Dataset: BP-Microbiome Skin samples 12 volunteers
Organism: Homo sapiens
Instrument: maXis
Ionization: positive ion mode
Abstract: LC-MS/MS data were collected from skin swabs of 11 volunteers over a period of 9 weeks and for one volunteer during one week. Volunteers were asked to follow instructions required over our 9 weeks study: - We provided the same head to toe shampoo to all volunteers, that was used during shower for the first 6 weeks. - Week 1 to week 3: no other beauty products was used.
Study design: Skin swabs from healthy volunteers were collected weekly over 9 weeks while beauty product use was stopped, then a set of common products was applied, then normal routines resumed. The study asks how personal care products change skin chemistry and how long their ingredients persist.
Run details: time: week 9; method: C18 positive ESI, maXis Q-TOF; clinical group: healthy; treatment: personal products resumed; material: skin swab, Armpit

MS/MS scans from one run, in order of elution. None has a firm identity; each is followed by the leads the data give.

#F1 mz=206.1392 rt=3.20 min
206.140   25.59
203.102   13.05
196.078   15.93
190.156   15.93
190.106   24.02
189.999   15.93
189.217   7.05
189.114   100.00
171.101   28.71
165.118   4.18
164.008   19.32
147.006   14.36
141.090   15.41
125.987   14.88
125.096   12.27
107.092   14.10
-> Best ion formula, uncertain: C9H20NO4+.

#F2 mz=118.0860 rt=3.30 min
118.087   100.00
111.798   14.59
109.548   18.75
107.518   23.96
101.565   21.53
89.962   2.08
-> Best ion formula, uncertain: C5H12NO2+. A better scan would help confirm this.

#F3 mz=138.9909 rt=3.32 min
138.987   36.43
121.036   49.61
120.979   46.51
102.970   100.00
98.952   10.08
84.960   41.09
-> Reads as inorganic or metal-containing ion. A better scan would help confirm this.

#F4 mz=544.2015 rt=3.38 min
527.175   11.44 <C24H31O13+ (loss of NH3)>
507.507   6.63
475.922   7.59
475.207   7.35
457.972   7.47
417.015   8.80
389.188   6.51
367.220   7.59
355.169   6.14
344.103   11.08
343.102   26.64 <C15H19O9+>
335.948   8.07
284.076   6.14 <C12H14NO7+>
275.091   6.02 <C15H15O5+>
233.082   6.26 <C13H13O4+>
227.087   12.65 <C18H11+>
216.931   6.02
199.059   24.10 <C9H11O5+>
185.080   24.94 <C9H13O4+>
182.052   13.49
181.050   100.00 <C9H9O4+>
171.118   6.26 <C13H15+>
-> C24H34NO13+; most likely C24H30O13 as [M+NH4]+. No structure assigned.
Structure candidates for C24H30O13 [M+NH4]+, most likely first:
COc1cc(C(=O)OCC2OC(Oc3cc(OC)c(OC)c(OC)c3)C(O)C(O)C2O)cc(OC)c1O (0.29)
other (0.71)

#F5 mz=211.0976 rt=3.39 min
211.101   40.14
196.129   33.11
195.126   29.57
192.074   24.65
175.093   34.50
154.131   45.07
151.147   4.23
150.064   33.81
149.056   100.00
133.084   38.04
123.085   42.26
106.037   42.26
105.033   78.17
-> The ion is C11H15O4+. A better scan would help confirm this. Some main peaks are unassigned, so the spectrum may be mixed.

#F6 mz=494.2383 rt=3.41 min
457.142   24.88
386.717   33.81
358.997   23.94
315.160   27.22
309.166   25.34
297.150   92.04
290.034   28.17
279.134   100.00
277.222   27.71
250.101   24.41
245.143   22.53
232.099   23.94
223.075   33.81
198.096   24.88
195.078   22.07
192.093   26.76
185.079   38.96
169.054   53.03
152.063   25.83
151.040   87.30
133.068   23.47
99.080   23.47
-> The ion is C25H36NO9+. A better scan would help confirm this.

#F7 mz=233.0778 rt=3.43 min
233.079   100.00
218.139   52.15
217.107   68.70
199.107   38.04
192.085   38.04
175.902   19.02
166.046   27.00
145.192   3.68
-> Best ion formula, uncertain: C11H14NaO4+. Another ion of the same compound would help confirm this. Some main peaks are unassigned, so the spectrum may be mixed.

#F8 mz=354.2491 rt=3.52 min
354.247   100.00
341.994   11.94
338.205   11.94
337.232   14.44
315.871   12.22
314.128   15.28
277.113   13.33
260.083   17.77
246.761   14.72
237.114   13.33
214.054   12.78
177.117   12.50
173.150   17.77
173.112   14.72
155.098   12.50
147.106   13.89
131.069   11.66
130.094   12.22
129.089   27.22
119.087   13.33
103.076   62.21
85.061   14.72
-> Best ion formula, uncertain: C16H36NO7+. The call may need more than this one scan. Some main peaks are unassigned, so the spectrum may be mixed.

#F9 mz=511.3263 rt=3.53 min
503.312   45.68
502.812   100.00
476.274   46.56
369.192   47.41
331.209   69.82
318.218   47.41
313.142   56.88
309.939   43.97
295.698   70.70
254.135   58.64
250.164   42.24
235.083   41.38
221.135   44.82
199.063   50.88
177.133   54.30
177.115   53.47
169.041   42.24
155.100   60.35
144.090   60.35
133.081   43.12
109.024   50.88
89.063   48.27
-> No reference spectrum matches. No formula scored well.

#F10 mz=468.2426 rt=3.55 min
451.211   33.64
434.268   19.52
434.206   20.12
433.212   51.95
390.189   15.61
389.186   25.22
345.152   18.62
307.111   18.32
263.137   18.62
261.133   37.55 <C12H21O6+>
235.122   18.32
219.109   16.21
218.135   22.52
218.109   15.92
217.109   100.00
200.102   19.52
174.087   15.61
173.080   99.12 <C8H13O4+>
155.091   16.52
155.070   39.94 <C8H11O3+>
141.068   17.11
101.057   17.42
-> The ion is C20H38NO11+. A better scan would help confirm this.

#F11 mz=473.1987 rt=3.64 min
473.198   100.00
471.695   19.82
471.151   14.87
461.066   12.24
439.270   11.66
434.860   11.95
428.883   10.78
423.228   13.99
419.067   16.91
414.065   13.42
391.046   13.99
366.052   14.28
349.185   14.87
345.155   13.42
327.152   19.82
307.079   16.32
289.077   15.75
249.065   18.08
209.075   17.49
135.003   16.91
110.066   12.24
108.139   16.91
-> The ion is C20H34NaO11+. Another ion of the same compound would help confirm this. Some main peaks are unassigned, so the spectrum may be mixed.

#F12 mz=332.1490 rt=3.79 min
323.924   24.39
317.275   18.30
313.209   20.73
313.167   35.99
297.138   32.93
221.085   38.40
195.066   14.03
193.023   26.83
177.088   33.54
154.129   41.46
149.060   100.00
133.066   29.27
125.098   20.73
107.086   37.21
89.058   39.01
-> Best ion formula, uncertain: C18H22NO5+. Some main peaks are unassigned, so the spectrum may be mixed.

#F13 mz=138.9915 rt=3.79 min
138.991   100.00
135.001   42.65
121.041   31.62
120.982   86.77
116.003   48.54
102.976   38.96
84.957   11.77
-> Reads as inorganic or metal-containing ion. A better scan would help confirm this.

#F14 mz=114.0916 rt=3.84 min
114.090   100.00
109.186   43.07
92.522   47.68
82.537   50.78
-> Best ion formula, uncertain: C6H12NO+. A better scan would help confirm this.

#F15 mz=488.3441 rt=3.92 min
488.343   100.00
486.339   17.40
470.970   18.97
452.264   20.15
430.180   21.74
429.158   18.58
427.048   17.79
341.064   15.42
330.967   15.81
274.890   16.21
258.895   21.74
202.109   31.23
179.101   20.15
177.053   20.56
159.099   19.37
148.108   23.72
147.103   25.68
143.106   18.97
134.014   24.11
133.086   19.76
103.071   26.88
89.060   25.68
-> Best ion formula, uncertain: C22H50NO10+. The call may need more than this one scan.

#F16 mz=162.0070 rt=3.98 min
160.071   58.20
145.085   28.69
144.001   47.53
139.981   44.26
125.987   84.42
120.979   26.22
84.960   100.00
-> Reads as inorganic or metal-containing ion.

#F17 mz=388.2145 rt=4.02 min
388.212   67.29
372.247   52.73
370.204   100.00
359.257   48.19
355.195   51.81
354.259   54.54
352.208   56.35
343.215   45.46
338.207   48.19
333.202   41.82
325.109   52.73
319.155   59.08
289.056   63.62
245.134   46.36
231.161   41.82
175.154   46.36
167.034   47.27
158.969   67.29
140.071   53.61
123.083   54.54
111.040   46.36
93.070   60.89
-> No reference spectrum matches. No formula scored well. Precursor loses H2O to 370.204. Fragments with one fitting formula: 93.070 C7H9+.

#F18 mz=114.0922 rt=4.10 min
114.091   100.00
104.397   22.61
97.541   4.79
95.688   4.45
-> Best ion formula, uncertain: C6H12NO+. A better scan would help confirm this.

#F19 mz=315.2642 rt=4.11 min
315.265   15.55 <precursor>
213.204   16.04
212.201   100.00 <C13H26NO+>
-> Tentatively 2-[3-(decanoylamino)propyl-dimethylazaniumyl]acetate, CCCCCCCCCC(=O)NCCC[N+](C)(C)CC(=O)[O-] (C17H34N2O3, [M+H]+). A better scan would help confirm this.
Structure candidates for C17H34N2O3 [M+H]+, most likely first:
2-[3-(decanoylamino)propyl-dimethylazaniumyl]acetate, CCCCCCCCCC(=O)NCCC[N+](C)(C)CC(=O)[O-] (0.62)
other (0.38)

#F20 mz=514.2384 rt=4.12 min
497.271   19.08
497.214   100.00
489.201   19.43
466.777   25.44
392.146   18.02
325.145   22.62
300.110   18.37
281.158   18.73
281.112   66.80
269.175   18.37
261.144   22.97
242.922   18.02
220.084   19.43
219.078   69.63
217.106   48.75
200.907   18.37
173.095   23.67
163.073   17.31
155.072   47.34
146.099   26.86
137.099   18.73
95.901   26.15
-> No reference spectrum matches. Tentative formulas, best first: C23H36N3O10+ (70% of fragment height). Precursor loses NH3 to 497.214.

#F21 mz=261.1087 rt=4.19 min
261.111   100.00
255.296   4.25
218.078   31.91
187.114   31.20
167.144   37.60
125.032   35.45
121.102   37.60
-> The ion is C13H18NaO4+. Another ion of the same compound would help confirm this.

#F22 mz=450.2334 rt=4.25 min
450.234   22.79 <precursor>
435.217   8.29
434.211   21.59
433.208   100.00 <C20H33O10+ (loss of NH3)>
432.257   4.03
431.315   4.71
414.069   6.13
406.940   4.18
389.181   20.85 <C18H29O9+ (loss of C2H7NO)>
371.170   4.78 <C18H27O8+ (loss of C2H9NO2)>
299.154   4.11
292.147   4.41
261.132   10.16 <C12H21O6+>
221.085   5.08
217.104   7.85
187.098   4.48 <C9H15O4+>
181.086   4.56 <C10H13O3+>
173.081   17.79 <C8H13O4+>
155.070   45.07 <C8H11O3+>
89.062   5.76
-> Tentatively 1,4,7,14,17,20-hexaoxacyclohexacosane-8,13,21,26-tetrone, O=C1CCCCC(=O)OCCOCCOC(=O)CCCCC(=O)OCCOCCO1 (C20H32O10, [M+NH4]+).
Structure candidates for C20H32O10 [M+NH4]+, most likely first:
1,4,7,14,17,20-hexaoxacyclohexacosane-8,13,21,26-tetrone, O=C1CCCCC(=O)OCCOCCOC(=O)CCCCC(=O)OCCOCCO1 (0.69)
other (0.31)
